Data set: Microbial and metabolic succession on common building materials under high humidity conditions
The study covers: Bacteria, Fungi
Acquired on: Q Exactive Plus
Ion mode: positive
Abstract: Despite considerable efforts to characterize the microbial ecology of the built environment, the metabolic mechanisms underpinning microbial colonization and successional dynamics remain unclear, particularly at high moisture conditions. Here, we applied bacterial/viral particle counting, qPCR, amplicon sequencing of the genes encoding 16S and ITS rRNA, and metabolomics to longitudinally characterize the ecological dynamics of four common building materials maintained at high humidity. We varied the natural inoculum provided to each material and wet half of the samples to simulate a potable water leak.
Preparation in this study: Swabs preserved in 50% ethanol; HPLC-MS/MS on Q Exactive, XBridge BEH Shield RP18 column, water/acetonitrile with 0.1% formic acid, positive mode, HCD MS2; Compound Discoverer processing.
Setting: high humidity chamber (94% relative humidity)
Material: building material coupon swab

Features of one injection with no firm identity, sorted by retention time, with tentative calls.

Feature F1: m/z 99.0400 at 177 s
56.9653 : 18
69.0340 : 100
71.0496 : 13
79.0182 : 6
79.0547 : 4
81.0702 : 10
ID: Unknown.

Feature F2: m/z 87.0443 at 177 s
57.0341 : 13 [C3H5O+ (CH2O lost)]
59.0496 : 7 [C3H7O+ (CO lost)]
69.0340 : 100 [C4H5O+ (H2O lost)]
70.0656 : 4
75.0445 : 8
87.0443 : 72 [C4H7O2+ (precursor)]
ID: C4H7O2+; most likely C4H6O2 as [M+H]+. No structure assigned.

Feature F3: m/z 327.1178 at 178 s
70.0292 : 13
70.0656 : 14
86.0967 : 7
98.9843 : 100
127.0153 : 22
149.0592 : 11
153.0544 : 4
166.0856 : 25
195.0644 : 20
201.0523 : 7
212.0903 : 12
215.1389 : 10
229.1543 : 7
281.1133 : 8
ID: C14H19N2O7+; most likely C14H18N2O7 as [M+H]+. No structure assigned.

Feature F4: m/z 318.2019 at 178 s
60.0450 : 3
72.0814 : 15 [C4H10N+]
84.0809 : 4 [C5H10N+]
86.0968 : 20 [C5H12N+]
87.0557 : 4 [C3H7N2O+]
98.9844 : 39
114.0910 : 4
127.0159 : 5
132.1022 : 4 [C6H14NO2+ (C8H14N2O3 lost)]
143.1172 : 4
159.1125 : 100 [C7H15N2O2+ (C7H13NO3 lost)]
173.1292 : 21 [C8H17N2O2+ (C6H11NO3 lost)]
187.1432 : 3
223.0081 : 3
ID: C14H28N3O5+; most likely C14H27N3O5 as [M+H]+. No structure assigned. A better scan would help confirm this.

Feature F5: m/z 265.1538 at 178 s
55.0548 : 7 [C4H7+]
72.0812 : 100 [C4H10N+ (C10H11NO3 lost)]
120.0806 : 14 [C8H10N+ (C6H11NO3 lost)]
166.0856 : 16 [C9H12NO2+ (C5H9NO lost)]
ID: Likely Valylphenylalanine, CC(C)C(N)C(=O)NC(Cc1ccccc1)C(=O)O or a close isomer (C14H20N2O3, [M+H]+). Likely class: Carboxylic acids and derivatives.
Ranked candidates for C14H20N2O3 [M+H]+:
Valylphenylalanine, CC(C)C(N)C(=O)NC(Cc1ccccc1)C(=O)O (0.77)
other (0.23)

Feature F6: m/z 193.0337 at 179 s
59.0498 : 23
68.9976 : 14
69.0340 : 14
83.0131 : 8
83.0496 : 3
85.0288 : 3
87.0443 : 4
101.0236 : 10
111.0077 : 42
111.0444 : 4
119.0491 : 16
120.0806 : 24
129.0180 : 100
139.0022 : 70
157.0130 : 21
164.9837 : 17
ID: Precursor loses 2 H2O to 157.0130, 3 H2O to 139.0022, CH2O2 + H2O to 129.0180. Candidate ion formulas, none certain: C6H9O7+, score 0.83. If right, neutral C6H8O7, [M+H]+. If C6H9O7+: assigned ions: 157.0130 C6H5O5+, 129.0180 C5H5O4+, 111.0077 C5H3O3+, 101.0236 C4H5O3+, 83.0131 C4H3O2+, 69.0340 C4H5O+, 68.9976 C3HO2+, 59.0498 C3H7O+. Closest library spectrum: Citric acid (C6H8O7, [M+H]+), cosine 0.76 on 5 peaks; too weak to name it.

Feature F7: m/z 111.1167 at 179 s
55.0185 : 17
55.0548 : 33 [C4H7+ (C4H8 lost)]
56.9654 : 25
65.0568 : 3
67.0549 : 7 [C5H7+ (C3H8 lost)]
68.0502 : 4
68.9976 : 9
69.0339 : 7
69.0704 : 100 [C5H9+ (C3H6 lost)]
70.0656 : 7
79.0178 : 9
83.0495 : 40
83.0607 : 16
83.0860 : 7 [C6H11+ (C2H4 lost)]
91.0545 : 10
93.0702 : 21
94.0654 : 5
95.0494 : 5
111.1166 : 4 [C8H15+ (precursor)]
ID: Ion formula probably C8H15+.

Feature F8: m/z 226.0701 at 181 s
57.0341 : 4 [C3H5O+ (C7H7NO4 lost)]
61.0290 : 33 [C2H5O2+ (C8H7NO3 lost)]
69.0341 : 17 [C4H5O+ (C6H7NO4 lost)]
69.0706 : 3
73.0289 : 18 [C3H5O2+ (C7H7NO3 lost)]
81.0339 : 14 [C5H5O+ (C5H7NO4 lost)]
85.0287 : 100 [C4H5O2+ (C6H7NO3 lost)]
87.0444 : 3
91.0392 : 23 [C3H7O3+ (C7H5NO2 lost)]
95.0856 : 3
97.0285 : 40 [C5H5O2+ (C5H7NO3 lost)]
99.0441 : 8 [C5H7O2+ (C5H5NO3 lost)]
103.0392 : 4 [C4H7O3+ (C6H5NO2 lost)]
105.0334 : 3
107.0853 : 3
109.0285 : 9 [C6H5O2+ (C4H7NO3 lost)]
115.0390 : 10 [C5H7O3+ (C5H5NO2 lost)]
124.0392 : 27 [C6H6NO2+ (C4H6O3 lost)]
127.0387 : 27 [C6H7O3+ (C4H5NO2 lost)]
145.0493 : 25 [C6H9O4+ (C4H3NO lost)]
150.0266 : 3
151.0281 : 11
163.0384 : 21 [C9H7O3+ (CH5NO2 lost)]
166.0498 : 16 [C8H8NO3+ (C2H4O2 lost)]
184.0598 : 95 [C8H10NO4+ (C2H2O lost)]
208.0965 : 19
212.0546 : 77 [C9H10NO5+ (CH2 lost)]
226.0704 : 80 [C10H12NO5+ (precursor)]
ID: [M+H]+ of C10H11NO5; a weak lead is dimethyl 4-methoxypyridine-2,6-dicarboxylate, COC(=O)c1cc(OC)cc(C(=O)OC)n1 or something close to it. Likely class: Pyridines and derivatives.
Ranked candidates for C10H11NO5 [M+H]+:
dimethyl 4-methoxypyridine-2,6-dicarboxylate, COC(=O)c1cc(OC)cc(C(=O)OC)n1 (0.32)
other (0.68)

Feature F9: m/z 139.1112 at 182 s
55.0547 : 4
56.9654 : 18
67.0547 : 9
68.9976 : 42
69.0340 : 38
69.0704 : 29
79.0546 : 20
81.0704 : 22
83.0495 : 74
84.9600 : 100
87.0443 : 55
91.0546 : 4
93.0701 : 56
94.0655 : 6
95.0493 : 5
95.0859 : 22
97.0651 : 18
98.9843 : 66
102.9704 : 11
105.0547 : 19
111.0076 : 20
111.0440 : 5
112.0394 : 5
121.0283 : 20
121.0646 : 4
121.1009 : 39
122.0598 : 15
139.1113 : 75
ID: C9H15O+; most likely C9H14O as [M+H]+. No structure assigned.

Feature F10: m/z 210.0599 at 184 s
59.0497 : 5 [C3H7O+ (C3H5NO6 lost)]
68.9975 : 4
81.0338 : 3
85.0286 : 7 [C4H5O2+ (C2H7NO5 lost)]
95.0493 : 3
97.0286 : 3
101.0236 : 5 [C4H5O3+ (C2H7NO4 lost)]
105.0337 : 4
111.0077 : 24 [C5H3O3+ (CH9NO4 lost)]
129.0179 : 100 [C5H5O4+ (CH7NO3 lost)]
130.0217 : 3
139.0022 : 47
147.0284 : 12 [C5H7O5+ (CH5NO2 lost)]
149.0589 : 9
157.0128 : 28 [C6H5O5+ (2 H2O + NH3 lost)]
167.0700 : 4
175.0235 : 7 [C6H7O6+ (H2O + NH3 lost)]
ID: [M+NH4]+ of C6H8O7, probably Citric acid, O=C(O)CC(O)(CC(=O)O)C(=O)O.
Ranked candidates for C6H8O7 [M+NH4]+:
Citric acid, O=C(O)CC(O)(CC(=O)O)C(=O)O (0.82)
other (0.18)

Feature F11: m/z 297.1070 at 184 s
70.0293 : 39 [C3H4NO+]
74.0241 : 4 [C2H4NO2+]
87.0446 : 3
89.0602 : 4
103.0393 : 11 [C4H7O3+ (C9H10N2O3 lost)]
119.0490 : 3
120.0810 : 4 [C8H10N+ (C5H7NO6 lost)]
123.0442 : 9 [C7H7O2+ (C6H10N2O4 lost)]
132.9582 : 8
136.0754 : 100 [C8H10NO+ (C5H7NO5 lost)]
137.0788 : 9
146.0609 : 3
147.0438 : 9 [C9H7O2+ (C4H10N2O4 lost)]
149.0231 : 10 [C8H5O3+ (C5H12N2O3 lost)]
165.0543 : 52 [C9H9O3+ (C4H8N2O3 lost)]
182.0807 : 34 [C9H12NO3+ (C4H5NO3 lost)]
190.9633 : 4
205.0971 : 9 [C11H13N2O2+ (C2H4O4 lost)]
234.0750 : 4 [C12H12NO4+ (CH5NO2 lost)]
251.1019 : 43 [C12H15N2O4+ (CH2O2 lost)]
268.8914 : 8
ID: Tentatively NC(CC(=O)NC(Cc1ccc(O)cc1)C(=O)O)C(=O)O (C13H16N2O6, [M+H]+).
Ranked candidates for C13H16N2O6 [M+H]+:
NC(CC(=O)NC(Cc1ccc(O)cc1)C(=O)O)C(=O)O (0.60)
Aspartyltyrosine, NC(CC(=O)O)C(=O)NC(Cc1ccc(O)cc1)C(=O)O (0.09)
other (0.31)

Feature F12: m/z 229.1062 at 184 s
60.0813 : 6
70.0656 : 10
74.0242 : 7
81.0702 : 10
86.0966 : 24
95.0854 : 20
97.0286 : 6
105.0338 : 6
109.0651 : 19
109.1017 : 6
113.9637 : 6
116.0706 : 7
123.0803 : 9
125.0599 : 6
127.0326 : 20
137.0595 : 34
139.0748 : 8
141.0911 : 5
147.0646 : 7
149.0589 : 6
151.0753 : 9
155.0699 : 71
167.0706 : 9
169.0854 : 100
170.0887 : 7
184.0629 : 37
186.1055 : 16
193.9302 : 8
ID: Precursor loses C2H4O2 to 169.0854. Small ions: 167.0706 C9H11O3+, 141.0911 C8H13O2+, 125.0599 C7H9O2+, 123.0803 C8H11O+, 109.1017 C8H13+, 109.0651 C7H9O+, 97.0286 C5H5O2+, 95.0854 C7H11+, 86.0966 C5H12N+, 81.0702 C6H9+, 70.0656 C4H8N+, 60.0813 C3H10N+. Commonly read as 86.0966 (leucine or isoleucine immonium), though other structures fit.

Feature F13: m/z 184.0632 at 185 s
57.0339 : 3
69.0340 : 34 [C4H5O+ (CH9NO3S lost)]
70.0371 : 3
71.0495 : 3
83.0495 : 9 [C5H7O+ (H7NO3S lost)]
85.0287 : 6 [C4H5O2+ (CH9NO2S lost)]
86.0965 : 3
87.0441 : 3
95.0854 : 3
98.9844 : 5
99.0442 : 5 [C5H7O2+ (H7NO2S lost)]
104.1070 : 89 [C5H14NO+ (SO3 lost)]
105.0335 : 7
107.0853 : 3
111.0440 : 5
121.0645 : 4
139.0747 : 5
143.0629 : 3
147.0645 : 3
167.0328 : 3
184.0631 : 100 [C5H14NO4S+ (precursor)]
ID: Tentatively choline sulfate, C[N+](C)(C)CCOS(=O)(=O)[O-] (C5H13NO4S, [M+H]+). A better scan would help confirm this.
Ranked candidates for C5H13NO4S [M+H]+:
choline sulfate, C[N+](C)(C)CCOS(=O)(=O)[O-] (0.66)
other (0.34)

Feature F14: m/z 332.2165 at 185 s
57.0340 : 9 [C3H5O+]
69.0340 : 31 [C4H5O+]
70.0656 : 6 [C4H8N+]
72.0813 : 25 [C4H10N+]
74.0606 : 6 [C3H8NO+]
86.0966 : 59 [C5H12N+]
91.0547 : 12 [C7H7+]
98.9751 : 6
98.9843 : 15
99.0443 : 30 [C5H7O2+]
101.0710 : 8 [C4H9N2O+]
116.0708 : 7 [C5H10NO2+]
117.0548 : 29 [C5H9O3+]
128.1067 : 8 [C7H14NO+]
135.0651 : 24 [C5H11O4+ (C10H19N3O lost)]
143.1174 : 15 [C7H15N2O+ (C8H15NO4 lost)]
148.0968 : 12 [C6H14NO3+ (C9H16N2O2 lost)]
149.0590 : 9 [C9H9O2+ (C6H21N3O3 lost)]
153.0751 : 11 [C5H13O5+ (C10H17N3 lost)]
157.0610 : 7 [C6H9N2O3+ (C9H21NO2 lost)]
162.0759 : 7 [C6H12NO4+ (C9H18N2O lost)]
173.1277 : 100 [C8H17N2O2+ (C7H13NO3 lost)]
173.9379 : 6
187.1078 : 25 [C8H15N2O3+ (C7H15NO2 lost)]
187.1442 : 35 [C9H19N2O2+ (C6H11NO3 lost)]
188.0705 : 9
219.1344 : 9 [C9H19N2O4+ (C6H11NO lost)]
ID: C15H30N3O5+; most likely C15H29N3O5 as [M+H]+. No structure assigned.
Ranked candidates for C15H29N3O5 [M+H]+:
Ser-Ile-Ile, CCC(C)C(NC(=O)C(NC(=O)C(N)CO)C(C)CC)C(=O)O (0.07)
Leu-Thr-Val, CC(C)CC(N)C(=O)NC(C(=O)NC(C(=O)O)C(C)C)C(C)O (0.07)
Thr-Val-Leu, CC(C)CC(NC(=O)C(NC(=O)C(N)C(C)O)C(C)C)C(=O)O (0.06)
Thr-Val-Ile, CCC(C)C(NC(=O)C(NC(=O)C(N)C(C)O)C(C)C)C(=O)O (0.05)
Ser-Ile-Leu, CCC(C)C(NC(=O)C(N)CO)C(=O)NC(CC(C)C)C(=O)O (0.05)
other (0.70)

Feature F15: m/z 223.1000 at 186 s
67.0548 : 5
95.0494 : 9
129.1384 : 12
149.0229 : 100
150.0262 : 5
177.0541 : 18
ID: Not annotated.
